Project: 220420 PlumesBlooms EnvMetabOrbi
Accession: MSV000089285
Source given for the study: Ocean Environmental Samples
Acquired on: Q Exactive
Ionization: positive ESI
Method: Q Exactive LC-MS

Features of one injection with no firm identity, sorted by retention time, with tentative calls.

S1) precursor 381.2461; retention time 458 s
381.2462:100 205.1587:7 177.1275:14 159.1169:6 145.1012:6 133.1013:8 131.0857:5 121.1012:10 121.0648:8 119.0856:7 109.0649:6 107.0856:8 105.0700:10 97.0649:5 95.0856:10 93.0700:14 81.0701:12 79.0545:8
By mass alone: 159.1169 C12H15+, 145.1012 C11H13+, 133.1013 C10H13+, 131.0857 C10H11+, 121.1012 C9H13+, 121.0648 C8H9O+, 119.0856 C9H11+, 109.0649 C7H9O+, 107.0856 C8H11+, 105.0700 C8H9+, 97.0649 C6H9O+, 95.0856 C7H11+, 93.0700 C7H9+, 81.0701 C6H9+, 79.0545 C6H7+. Ranked ion formulas (unconfirmed): C22H37O3S+ (score 0.29, explains 100%).

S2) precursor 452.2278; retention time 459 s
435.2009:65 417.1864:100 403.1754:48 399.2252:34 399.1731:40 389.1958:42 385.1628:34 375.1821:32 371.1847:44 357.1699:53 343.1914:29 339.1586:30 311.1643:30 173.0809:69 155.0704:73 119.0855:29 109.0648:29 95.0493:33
Composition C23H34NO8+; not identified further.
Peak formulas, by exact mass: 95.0493: C6H7O+; 109.0648: C7H9O+; 119.0855: C9H11+; 155.0704: C8H11O3+; 173.0809: C8H13O4+; 311.1643: C20H23O3+ loss of C3H11NO5; 339.1586: C21H23O4+ loss of C2H11NO4; 343.1914: C21H27O4+ loss of C2H7NO4; 357.1699: C21H25O5+ loss of C2H9NO3; 371.1847: C22H27O5+ loss of CH7NO3; 389.1958: C22H29O6+ loss of CH5NO2; 399.2252: C20H33NO7+•; 403.1754: C22H27O7+ loss of CH7NO; 435.2009: C23H31O8+ loss of NH3

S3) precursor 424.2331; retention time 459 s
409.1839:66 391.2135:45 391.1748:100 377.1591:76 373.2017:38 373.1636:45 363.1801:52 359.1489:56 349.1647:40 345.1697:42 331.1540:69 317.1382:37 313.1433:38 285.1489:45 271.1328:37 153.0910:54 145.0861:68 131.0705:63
Likely formula C22H30O7 ([M+NH4]+, ion C22H34NO7+).
Peak formulas, by exact mass: 131.0705: C6H11O3+; 145.0861: C7H13O3+; 153.0910: C9H13O2+; 313.1433: C19H21O4+ loss of C3H13NO3; 331.1540: C19H23O5+ loss of C3H11NO2; 345.1697: C20H25O5+ loss of C2H9NO2; 349.1647: C19H25O6+ loss of C3H9NO; 363.1801: C20H27O6+ loss of C2H7NO
